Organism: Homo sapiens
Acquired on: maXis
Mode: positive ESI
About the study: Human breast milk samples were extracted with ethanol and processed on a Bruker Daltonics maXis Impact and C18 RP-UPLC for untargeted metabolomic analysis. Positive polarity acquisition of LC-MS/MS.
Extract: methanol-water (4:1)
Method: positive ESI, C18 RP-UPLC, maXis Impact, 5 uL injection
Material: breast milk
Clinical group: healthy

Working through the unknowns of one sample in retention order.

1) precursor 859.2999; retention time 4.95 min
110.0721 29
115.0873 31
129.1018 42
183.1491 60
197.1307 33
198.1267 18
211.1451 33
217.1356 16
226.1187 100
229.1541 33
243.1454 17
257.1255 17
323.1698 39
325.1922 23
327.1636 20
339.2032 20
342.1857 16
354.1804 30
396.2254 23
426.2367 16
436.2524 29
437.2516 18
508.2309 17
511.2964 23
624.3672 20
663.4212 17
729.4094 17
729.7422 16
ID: Small ions: 115.0873 C5H11N2O+. Formula: undetermined. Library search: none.

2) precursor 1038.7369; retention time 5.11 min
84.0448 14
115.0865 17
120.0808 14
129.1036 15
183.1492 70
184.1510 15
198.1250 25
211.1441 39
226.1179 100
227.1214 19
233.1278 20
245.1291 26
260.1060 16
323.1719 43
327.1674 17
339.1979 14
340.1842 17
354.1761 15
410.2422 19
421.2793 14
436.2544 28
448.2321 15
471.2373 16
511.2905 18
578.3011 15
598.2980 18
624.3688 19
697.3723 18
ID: Small ions: 120.0808 C8H10N+, 115.0865 C5H11N2O+, 84.0448 C4H6NO+. Formula: undetermined. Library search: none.

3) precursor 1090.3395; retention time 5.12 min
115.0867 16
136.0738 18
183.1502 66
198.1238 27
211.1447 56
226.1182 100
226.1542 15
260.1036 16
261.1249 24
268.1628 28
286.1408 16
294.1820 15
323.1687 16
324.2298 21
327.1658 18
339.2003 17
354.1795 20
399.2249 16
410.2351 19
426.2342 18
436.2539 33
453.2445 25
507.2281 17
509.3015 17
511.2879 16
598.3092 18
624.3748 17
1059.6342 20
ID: Small ions: 115.0867 C5H11N2O+. Formula: undetermined. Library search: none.

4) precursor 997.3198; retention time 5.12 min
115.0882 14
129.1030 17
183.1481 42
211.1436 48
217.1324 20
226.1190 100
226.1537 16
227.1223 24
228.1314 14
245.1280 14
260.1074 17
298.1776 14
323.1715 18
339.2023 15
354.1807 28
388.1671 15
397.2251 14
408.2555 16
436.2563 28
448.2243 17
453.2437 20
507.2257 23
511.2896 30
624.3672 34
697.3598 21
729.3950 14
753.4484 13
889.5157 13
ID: Small ions: 129.1030 C6H13N2O+. Formula: undetermined. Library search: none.
